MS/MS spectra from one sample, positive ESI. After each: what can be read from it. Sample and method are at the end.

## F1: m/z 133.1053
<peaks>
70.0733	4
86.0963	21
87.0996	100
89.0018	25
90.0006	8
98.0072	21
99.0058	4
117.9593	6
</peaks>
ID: Precursor loses CH2O2 to 87.0996. Eluted at 1.1 min.

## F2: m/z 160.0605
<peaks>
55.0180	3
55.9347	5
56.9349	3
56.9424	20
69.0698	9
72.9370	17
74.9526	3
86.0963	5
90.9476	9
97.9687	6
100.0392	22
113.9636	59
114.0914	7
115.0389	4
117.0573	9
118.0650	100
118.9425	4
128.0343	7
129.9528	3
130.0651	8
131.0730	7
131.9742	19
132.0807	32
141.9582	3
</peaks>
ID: Best ion formula, uncertain: C6H10NO4+. A better scan would help confirm this. Much of the strong signal is not assigned to this ion. Eluted at 1.9 min.

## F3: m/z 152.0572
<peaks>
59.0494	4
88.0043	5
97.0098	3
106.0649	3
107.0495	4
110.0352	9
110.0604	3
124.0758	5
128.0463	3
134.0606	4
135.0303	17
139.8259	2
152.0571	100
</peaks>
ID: Ion formula C5H6N5O+; adduct and structure open. A better scan would help confirm this. Eluted at 3.4 min.

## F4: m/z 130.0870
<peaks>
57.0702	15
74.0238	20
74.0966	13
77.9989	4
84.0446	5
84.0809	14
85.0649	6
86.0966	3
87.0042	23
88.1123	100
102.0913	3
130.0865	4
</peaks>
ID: Ion C6H12NO2+, likely [M+H]+ of C6H11NO2; structure open. Eluted at 4.7 min.

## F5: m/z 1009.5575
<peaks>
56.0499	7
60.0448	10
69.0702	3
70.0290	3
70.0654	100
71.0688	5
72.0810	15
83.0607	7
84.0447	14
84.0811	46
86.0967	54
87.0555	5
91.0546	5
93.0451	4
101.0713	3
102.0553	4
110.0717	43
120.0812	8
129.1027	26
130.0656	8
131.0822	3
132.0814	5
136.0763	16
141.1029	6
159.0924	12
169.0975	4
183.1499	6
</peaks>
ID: Fragments with one fitting formula: 159.0924 C10H11N2+, 141.1029 C7H13N2O+, 136.0763 C8H10NO+, 130.0656 C9H8N+, 129.1027 C6H13N2O+, 120.0812 C8H10N+, 86.0967 C5H12N+, 84.0811 C5H10N+, 84.0447 C4H6NO+, 83.0607 C4H7N2+, 72.0810 C4H10N+, 70.0654 C4H8N+, 60.0448 C2H6NO+, 56.0499 C3H6N+. Eluted at 4.8 min.

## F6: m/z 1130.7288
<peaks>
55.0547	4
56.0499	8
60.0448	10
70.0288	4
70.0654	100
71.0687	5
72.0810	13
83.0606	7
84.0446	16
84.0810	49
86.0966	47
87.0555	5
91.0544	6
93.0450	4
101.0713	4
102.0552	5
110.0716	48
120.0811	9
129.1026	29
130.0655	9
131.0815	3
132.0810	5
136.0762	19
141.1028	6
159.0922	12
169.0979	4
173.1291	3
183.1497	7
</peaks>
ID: Fragments with one fitting formula: 159.0922 C10H11N2+, 141.1028 C7H13N2O+, 136.0762 C8H10NO+, 132.0810 C9H10N+, 130.0655 C9H8N+, 129.1026 C6H13N2O+, 120.0811 C8H10N+, 102.0552 C4H8NO2+, 91.0544 C7H7+, 87.0555 C3H7N2O+, 86.0966 C5H12N+, 84.0810 C5H10N+, 84.0446 C4H6NO+, 83.0606 C4H7N2+, 72.0810 C4H10N+, 70.0654 C4H8N+, 60.0448 C2H6NO+, 56.0499 C3H6N+. Eluted at 4.8 min.

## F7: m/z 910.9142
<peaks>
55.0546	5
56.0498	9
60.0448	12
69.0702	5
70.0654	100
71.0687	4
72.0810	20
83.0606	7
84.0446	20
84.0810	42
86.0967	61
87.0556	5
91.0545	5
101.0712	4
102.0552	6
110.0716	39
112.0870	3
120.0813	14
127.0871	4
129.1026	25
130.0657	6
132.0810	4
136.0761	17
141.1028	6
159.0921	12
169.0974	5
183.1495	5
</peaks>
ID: Fragments with one fitting formula: 159.0921 C10H11N2+, 141.1028 C7H13N2O+, 136.0761 C8H10NO+, 130.0657 C9H8N+, 129.1026 C6H13N2O+, 120.0813 C8H10N+, 102.0552 C4H8NO2+, 91.0545 C7H7+, 87.0556 C3H7N2O+, 86.0967 C5H12N+, 84.0810 C5H10N+, 84.0446 C4H6NO+, 83.0606 C4H7N2+, 72.0810 C4H10N+, 70.0654 C4H8N+, 60.0448 C2H6NO+, 56.0498 C3H6N+, 55.0546 C4H7+. Eluted at 4.8 min.

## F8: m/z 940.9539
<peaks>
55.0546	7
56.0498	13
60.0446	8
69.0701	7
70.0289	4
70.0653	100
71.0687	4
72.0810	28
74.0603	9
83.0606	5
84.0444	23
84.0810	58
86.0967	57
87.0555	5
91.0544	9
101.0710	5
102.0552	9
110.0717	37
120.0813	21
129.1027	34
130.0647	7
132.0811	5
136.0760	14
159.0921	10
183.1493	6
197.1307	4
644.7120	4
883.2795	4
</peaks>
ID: Fragments with one fitting formula: 159.0921 C10H11N2+, 136.0760 C8H10NO+, 130.0647 C9H8N+, 129.1027 C6H13N2O+, 120.0813 C8H10N+, 102.0552 C4H8NO2+, 91.0544 C7H7+, 87.0555 C3H7N2O+, 86.0967 C5H12N+, 84.0810 C5H10N+, 84.0444 C4H6NO+, 83.0606 C4H7N2+, 74.0603 C3H8NO+, 72.0810 C4H10N+, 70.0653 C4H8N+, 69.0701 C5H9+, 60.0446 C2H6NO+, 56.0498 C3H6N+, 55.0546 C4H7+. Eluted at 4.8 min.

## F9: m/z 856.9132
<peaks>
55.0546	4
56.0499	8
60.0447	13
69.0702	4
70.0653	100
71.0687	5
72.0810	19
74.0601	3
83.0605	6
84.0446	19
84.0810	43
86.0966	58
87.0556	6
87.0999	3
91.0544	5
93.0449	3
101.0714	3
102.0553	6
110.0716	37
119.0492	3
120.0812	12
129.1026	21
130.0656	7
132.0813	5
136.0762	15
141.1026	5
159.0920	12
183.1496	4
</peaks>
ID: Fragments with one fitting formula: 159.0920 C10H11N2+, 136.0762 C8H10NO+, 130.0656 C9H8N+, 129.1026 C6H13N2O+, 120.0812 C8H10N+, 110.0716 C5H8N3+, 102.0553 C4H8NO2+, 87.0556 C3H7N2O+, 86.0966 C5H12N+, 84.0810 C5H10N+, 84.0446 C4H6NO+, 83.0605 C4H7N2+, 72.0810 C4H10N+, 70.0653 C4H8N+, 60.0447 C2H6NO+, 56.0499 C3H6N+. Eluted at 4.9 min.

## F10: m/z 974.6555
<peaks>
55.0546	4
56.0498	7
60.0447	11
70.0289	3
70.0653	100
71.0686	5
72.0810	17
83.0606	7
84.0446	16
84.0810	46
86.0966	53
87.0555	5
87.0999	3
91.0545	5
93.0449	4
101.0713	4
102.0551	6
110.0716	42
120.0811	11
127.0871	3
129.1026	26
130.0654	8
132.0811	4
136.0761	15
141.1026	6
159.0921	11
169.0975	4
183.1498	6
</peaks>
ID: Fragments with one fitting formula: 159.0921 C10H11N2+, 141.1026 C7H13N2O+, 136.0761 C8H10NO+, 130.0654 C9H8N+, 129.1026 C6H13N2O+, 120.0811 C8H10N+, 102.0551 C4H8NO2+, 87.0555 C3H7N2O+, 86.0966 C5H12N+, 84.0810 C5H10N+, 84.0446 C4H6NO+, 83.0606 C4H7N2+, 72.0810 C4H10N+, 70.0653 C4H8N+, 60.0447 C2H6NO+, 56.0498 C3H6N+. Eluted at 4.9 min.

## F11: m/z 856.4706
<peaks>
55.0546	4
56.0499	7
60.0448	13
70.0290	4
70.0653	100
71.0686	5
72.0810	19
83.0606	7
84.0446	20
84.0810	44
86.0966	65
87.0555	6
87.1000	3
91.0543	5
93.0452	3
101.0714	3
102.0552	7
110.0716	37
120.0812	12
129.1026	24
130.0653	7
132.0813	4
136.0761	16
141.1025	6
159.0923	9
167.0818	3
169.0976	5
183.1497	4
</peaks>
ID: Fragments with one fitting formula: 159.0923 C10H11N2+, 136.0761 C8H10NO+, 130.0653 C9H8N+, 129.1026 C6H13N2O+, 120.0812 C8H10N+, 102.0552 C4H8NO2+, 91.0543 C7H7+, 87.0555 C3H7N2O+, 86.0966 C5H12N+, 84.0810 C5H10N+, 84.0446 C4H6NO+, 83.0606 C4H7N2+, 72.0810 C4H10N+, 70.0653 C4H8N+, 60.0448 C2H6NO+, 56.0499 C3H6N+. Eluted at 4.9 min.

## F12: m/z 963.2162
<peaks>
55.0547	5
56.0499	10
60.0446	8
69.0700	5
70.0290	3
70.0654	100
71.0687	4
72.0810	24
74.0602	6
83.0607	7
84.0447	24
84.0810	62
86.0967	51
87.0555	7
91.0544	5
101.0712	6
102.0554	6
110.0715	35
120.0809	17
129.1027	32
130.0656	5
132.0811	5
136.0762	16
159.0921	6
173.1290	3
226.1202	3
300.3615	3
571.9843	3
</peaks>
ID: Fragments with one fitting formula: 159.0921 C10H11N2+, 136.0762 C8H10NO+, 129.1027 C6H13N2O+, 120.0809 C8H10N+, 110.0715 C5H8N3+, 102.0554 C4H8NO2+, 101.0712 C4H9N2O+, 91.0544 C7H7+, 87.0555 C3H7N2O+, 86.0967 C5H12N+, 84.0810 C5H10N+, 84.0447 C4H6NO+, 83.0607 C4H7N2+, 74.0602 C3H8NO+, 72.0810 C4H10N+, 70.0654 C4H8N+, 60.0446 C2H6NO+, 56.0499 C3H6N+. Eluted at 4.9 min.

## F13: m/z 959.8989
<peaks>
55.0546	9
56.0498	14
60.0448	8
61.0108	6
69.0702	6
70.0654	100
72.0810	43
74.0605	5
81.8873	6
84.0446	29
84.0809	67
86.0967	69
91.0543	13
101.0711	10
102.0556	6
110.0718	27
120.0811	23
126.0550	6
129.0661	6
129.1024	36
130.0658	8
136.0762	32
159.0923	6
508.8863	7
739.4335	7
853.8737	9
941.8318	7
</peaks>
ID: Fragments with one fitting formula: 159.0923 C10H11N2+, 136.0762 C8H10NO+, 130.0658 C9H8N+, 129.0661 C5H9N2O2+, 120.0811 C8H10N+, 102.0556 C4H8NO2+, 101.0711 C4H9N2O+, 91.0543 C7H7+, 86.0967 C5H12N+, 84.0809 C5H10N+, 84.0446 C4H6NO+, 74.0605 C3H8NO+, 72.0810 C4H10N+, 70.0654 C4H8N+, 69.0702 C5H9+, 60.0448 C2H6NO+, 56.0498 C3H6N+, 55.0546 C4H7+. Eluted at 4.9 min.

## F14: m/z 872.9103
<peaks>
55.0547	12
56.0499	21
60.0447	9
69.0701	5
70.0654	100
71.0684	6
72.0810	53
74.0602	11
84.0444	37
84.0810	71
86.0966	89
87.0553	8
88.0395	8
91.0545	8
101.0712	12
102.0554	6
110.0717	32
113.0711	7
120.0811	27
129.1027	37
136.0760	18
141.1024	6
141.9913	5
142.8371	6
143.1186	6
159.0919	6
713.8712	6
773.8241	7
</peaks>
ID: Fragments with one fitting formula: 159.0919 C10H11N2+, 143.1186 C7H15N2O+, 136.0760 C8H10NO+, 129.1027 C6H13N2O+, 120.0811 C8H10N+, 113.0711 C5H9N2O+, 102.0554 C4H8NO2+, 101.0712 C4H9N2O+, 91.0545 C7H7+, 88.0395 C3H6NO2+, 87.0553 C3H7N2O+, 86.0966 C5H12N+, 84.0810 C5H10N+, 84.0444 C4H6NO+, 74.0602 C3H8NO+, 72.0810 C4H10N+, 70.0654 C4H8N+, 69.0701 C5H9+, 60.0447 C2H6NO+, 56.0499 C3H6N+, 55.0547 C4H7+. Eluted at 4.9 min.

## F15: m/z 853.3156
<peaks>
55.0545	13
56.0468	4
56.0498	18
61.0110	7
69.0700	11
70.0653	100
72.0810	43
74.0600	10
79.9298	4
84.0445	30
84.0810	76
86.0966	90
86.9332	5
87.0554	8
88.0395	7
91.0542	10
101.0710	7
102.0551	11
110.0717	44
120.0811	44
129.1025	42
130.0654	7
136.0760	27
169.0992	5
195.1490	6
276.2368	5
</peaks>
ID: Fragments with one fitting formula: 136.0760 C8H10NO+, 130.0654 C9H8N+, 129.1025 C6H13N2O+, 120.0811 C8H10N+, 102.0551 C4H8NO2+, 101.0710 C4H9N2O+, 91.0542 C7H7+, 88.0395 C3H6NO2+, 87.0554 C3H7N2O+, 86.0966 C5H12N+, 84.0810 C5H10N+, 84.0445 C4H6NO+, 74.0600 C3H8NO+, 72.0810 C4H10N+, 70.0653 C4H8N+, 69.0700 C5H9+, 56.0498 C3H6N+, 55.0545 C4H7+. Eluted at 4.9 min.

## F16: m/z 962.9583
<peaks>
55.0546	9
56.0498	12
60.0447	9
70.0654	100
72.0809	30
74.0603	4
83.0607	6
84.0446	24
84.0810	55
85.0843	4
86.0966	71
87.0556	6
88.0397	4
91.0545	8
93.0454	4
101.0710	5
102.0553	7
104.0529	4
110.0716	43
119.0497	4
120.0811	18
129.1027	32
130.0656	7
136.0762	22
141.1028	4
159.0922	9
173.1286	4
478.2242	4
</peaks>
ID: Fragments with one fitting formula: 159.0922 C10H11N2+, 136.0762 C8H10NO+, 130.0656 C9H8N+, 129.1027 C6H13N2O+, 120.0811 C8H10N+, 102.0553 C4H8NO2+, 91.0545 C7H7+, 87.0556 C3H7N2O+, 86.0966 C5H12N+, 84.0810 C5H10N+, 84.0446 C4H6NO+, 83.0607 C4H7N2+, 72.0809 C4H10N+, 70.0654 C4H8N+, 60.0447 C2H6NO+, 56.0498 C3H6N+, 55.0546 C4H7+. Eluted at 4.9 min.

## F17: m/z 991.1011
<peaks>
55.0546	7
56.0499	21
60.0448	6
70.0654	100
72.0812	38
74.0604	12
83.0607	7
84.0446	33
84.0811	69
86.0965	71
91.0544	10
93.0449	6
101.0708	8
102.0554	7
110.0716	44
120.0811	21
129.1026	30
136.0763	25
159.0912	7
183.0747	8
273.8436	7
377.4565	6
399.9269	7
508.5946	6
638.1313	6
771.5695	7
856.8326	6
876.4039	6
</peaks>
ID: Fragments with one fitting formula: 159.0912 C10H11N2+, 136.0763 C8H10NO+, 129.1026 C6H13N2O+, 120.0811 C8H10N+, 110.0716 C5H8N3+, 102.0554 C4H8NO2+, 101.0708 C4H9N2O+, 93.0449 C5H5N2+, 91.0544 C7H7+, 86.0965 C5H12N+, 84.0811 C5H10N+, 84.0446 C4H6NO+, 83.0607 C4H7N2+, 74.0604 C3H8NO+, 72.0812 C4H10N+, 70.0654 C4H8N+, 60.0448 C2H6NO+, 56.0499 C3H6N+, 55.0546 C4H7+. Eluted at 4.9 min.

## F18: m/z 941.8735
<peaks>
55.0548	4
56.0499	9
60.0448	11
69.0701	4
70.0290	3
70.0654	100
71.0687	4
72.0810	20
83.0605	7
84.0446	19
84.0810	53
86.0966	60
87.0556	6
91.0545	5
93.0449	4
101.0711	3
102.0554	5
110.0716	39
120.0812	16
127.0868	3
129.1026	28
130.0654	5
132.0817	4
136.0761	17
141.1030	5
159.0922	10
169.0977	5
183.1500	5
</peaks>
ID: Fragments with one fitting formula: 169.0977 C8H13N2O2+, 159.0922 C10H11N2+, 136.0761 C8H10NO+, 130.0654 C9H8N+, 129.1026 C6H13N2O+, 120.0812 C8H10N+, 102.0554 C4H8NO2+, 87.0556 C3H7N2O+, 86.0966 C5H12N+, 84.0810 C5H10N+, 84.0446 C4H6NO+, 83.0605 C4H7N2+, 72.0810 C4H10N+, 70.0654 C4H8N+, 60.0448 C2H6NO+, 56.0499 C3H6N+. Eluted at 4.9 min.

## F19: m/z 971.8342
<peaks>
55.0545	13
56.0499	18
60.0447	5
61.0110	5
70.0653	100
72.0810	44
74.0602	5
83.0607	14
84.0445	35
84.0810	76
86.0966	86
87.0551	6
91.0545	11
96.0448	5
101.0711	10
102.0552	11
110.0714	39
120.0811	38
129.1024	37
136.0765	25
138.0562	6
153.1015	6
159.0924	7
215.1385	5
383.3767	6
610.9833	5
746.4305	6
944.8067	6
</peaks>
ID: Fragments with one fitting formula: 159.0924 C10H11N2+, 136.0765 C8H10NO+, 120.0811 C8H10N+, 110.0714 C5H8N3+, 102.0552 C4H8NO2+, 101.0711 C4H9N2O+, 96.0448 C5H6NO+, 91.0545 C7H7+, 87.0551 C3H7N2O+, 86.0966 C5H12N+, 84.0810 C5H10N+, 84.0445 C4H6NO+, 83.0607 C4H7N2+, 74.0602 C3H8NO+, 72.0810 C4H10N+, 70.0653 C4H8N+, 56.0499 C3H6N+, 55.0545 C4H7+. Eluted at 5.0 min.

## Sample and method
Acquired on: Q Exactive
Sample metadata: run type: blank
Study: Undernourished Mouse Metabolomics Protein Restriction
